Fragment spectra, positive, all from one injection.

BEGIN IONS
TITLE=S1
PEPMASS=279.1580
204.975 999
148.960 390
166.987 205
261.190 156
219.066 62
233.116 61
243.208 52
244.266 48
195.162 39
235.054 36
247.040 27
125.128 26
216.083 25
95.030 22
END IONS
The ion is C16H23O4+. This scan alone may not settle the call. Some main peaks are unassigned, so the spectrum may be mixed. Retention time: 5 s.

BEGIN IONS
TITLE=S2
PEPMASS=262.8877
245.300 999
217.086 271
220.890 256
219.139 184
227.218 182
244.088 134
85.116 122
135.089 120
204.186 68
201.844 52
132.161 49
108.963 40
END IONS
Reads as inorganic or metal-containing ion. This scan alone may not settle the call. Estimated probability 0.78. Retention time: 28 s.

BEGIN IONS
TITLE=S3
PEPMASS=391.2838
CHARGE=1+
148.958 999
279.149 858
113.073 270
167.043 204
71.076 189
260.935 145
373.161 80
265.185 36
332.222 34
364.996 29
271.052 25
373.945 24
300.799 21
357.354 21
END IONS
Best ion formula, uncertain: C24H39O4+. This scan alone may not settle the call. Some main peaks are unassigned, so the spectrum may be mixed. Retention time: 64 s.

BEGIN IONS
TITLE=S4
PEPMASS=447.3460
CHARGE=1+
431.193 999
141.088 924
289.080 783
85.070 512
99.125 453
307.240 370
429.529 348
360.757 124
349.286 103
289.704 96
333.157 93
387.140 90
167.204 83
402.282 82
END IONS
Best ion formula, uncertain: C28H47O4+. This scan alone may not settle the call. Some main peaks are unassigned, so the spectrum may be mixed. Retention time: 74 s.

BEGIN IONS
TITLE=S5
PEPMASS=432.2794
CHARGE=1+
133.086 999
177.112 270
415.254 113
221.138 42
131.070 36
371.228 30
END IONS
Tentatively Nonaethylene glycol, OCCOCCOCCOCCOCCOCCOCCOCCOCCO (C18H38O10, [M+NH4]+). Estimated probability 0.69. Retention time: 172 s.
Peak assignments: 415.254 = C18H39O10+ (NH3 lost); 221.138 = C10H21O5+; 177.112 = C8H17O4+; 133.086 = C6H13O3+
Possible structures for C18H38O10 [M+NH4]+ (probability): Nonaethylene glycol, OCCOCCOCCOCCOCCOCCOCCOCCOCCO, p=0.69; none of these, p=0.31

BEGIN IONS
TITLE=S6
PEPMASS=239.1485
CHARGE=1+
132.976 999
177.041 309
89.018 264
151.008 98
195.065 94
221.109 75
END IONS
The ion is C10H23O6+. This scan alone may not settle the call. Some main peaks are unassigned, so the spectrum may be mixed. Retention time: 187 s.

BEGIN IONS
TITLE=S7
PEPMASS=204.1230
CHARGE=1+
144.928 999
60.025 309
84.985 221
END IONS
Best ion formula, uncertain: C9H18NO4+. Some main peaks are unassigned, so the spectrum may be mixed. Retention time: 200 s.

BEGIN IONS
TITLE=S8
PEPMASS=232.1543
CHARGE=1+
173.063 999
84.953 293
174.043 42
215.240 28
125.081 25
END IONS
Best ion formula, uncertain: C11H22NO4+. This scan alone may not settle the call. Some main peaks are unassigned, so the spectrum may be mixed. Retention time: 211 s.

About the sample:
Organism or sample type: Papio anubis
MS platform: LTQ Orbitrap Velos (Thermo Scientific)
Sample metadata: material: fetal cardiac tissue
Data set: MetaboLights MTBLS426 - GNPS Sexual dimorphism in the fetal cardiac response to maternal nutrient restriction.
MassIVE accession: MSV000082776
